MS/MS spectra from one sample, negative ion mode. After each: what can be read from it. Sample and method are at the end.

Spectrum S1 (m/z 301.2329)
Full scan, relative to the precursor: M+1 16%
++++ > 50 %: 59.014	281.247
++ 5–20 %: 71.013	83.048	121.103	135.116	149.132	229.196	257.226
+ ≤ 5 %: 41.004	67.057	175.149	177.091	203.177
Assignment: By mass alone: 71.013 C3H3O2-, 59.014 C2H3O2-. No formula scored well. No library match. Retention time: 0.7 min.

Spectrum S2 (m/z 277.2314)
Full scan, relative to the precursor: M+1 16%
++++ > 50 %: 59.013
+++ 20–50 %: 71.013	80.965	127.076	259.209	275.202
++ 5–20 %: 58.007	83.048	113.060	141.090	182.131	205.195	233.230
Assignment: By mass alone: 71.013 C3H3O2-, 59.013 C2H3O2-. No formula scored well. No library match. Retention time: 0.7 min.

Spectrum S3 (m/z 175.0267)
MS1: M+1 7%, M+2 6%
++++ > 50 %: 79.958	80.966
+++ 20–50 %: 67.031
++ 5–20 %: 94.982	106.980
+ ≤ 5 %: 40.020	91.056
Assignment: Reads as inorganic or metal-containing ion. Retention time: 0.7 min.

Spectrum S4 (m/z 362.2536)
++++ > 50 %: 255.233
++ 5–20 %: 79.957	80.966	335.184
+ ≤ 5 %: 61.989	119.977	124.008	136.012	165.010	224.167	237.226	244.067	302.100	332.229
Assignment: Formula candidates: C18H36NO6- 0.23. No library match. Retention time: 0.7 min.

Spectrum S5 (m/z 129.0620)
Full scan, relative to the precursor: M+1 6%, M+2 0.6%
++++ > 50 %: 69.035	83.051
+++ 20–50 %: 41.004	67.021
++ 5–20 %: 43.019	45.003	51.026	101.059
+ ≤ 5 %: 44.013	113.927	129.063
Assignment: No formula scored well. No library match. Retention time: 0.7 min.

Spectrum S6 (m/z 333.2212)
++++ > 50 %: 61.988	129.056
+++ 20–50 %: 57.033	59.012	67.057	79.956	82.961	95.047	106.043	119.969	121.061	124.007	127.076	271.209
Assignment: By mass alone: 67.057 C5H7-. No formula scored well. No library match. Retention time: 0.8 min.

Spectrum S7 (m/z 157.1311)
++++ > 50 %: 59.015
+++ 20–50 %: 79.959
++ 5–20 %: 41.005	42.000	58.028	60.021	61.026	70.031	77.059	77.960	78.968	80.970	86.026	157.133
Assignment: No formula scored well. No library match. Retention time: 0.8 min.

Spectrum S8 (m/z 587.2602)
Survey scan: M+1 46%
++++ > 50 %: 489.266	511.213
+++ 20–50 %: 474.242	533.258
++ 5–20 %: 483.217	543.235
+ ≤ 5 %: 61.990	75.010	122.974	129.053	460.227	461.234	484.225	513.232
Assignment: Formula candidates: C30H39N2O10- 0.15. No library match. Retention time: 0.8 min.

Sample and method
Species: Haliotis discus hannai
Instrument: ABI Sciex 5600 TripleTOF
Study design: Juvenile Pacific abalone were acclimated at 10 °C or 30 °C for 62 days, then exposed to acute 31 °C heat stress. Hepatopancreas metabolomes were compared before and after heat exposure to study metabolic adaptation to heat.
Acclimation: 30 °C for 62 days
Method: negative ion mode, HILIC
Treatment: 31 °C acute heat for 3 hours
Material: hepatopancreas
Run details: heat exposure: group H exposure to 31°C for 3hours
Dataset: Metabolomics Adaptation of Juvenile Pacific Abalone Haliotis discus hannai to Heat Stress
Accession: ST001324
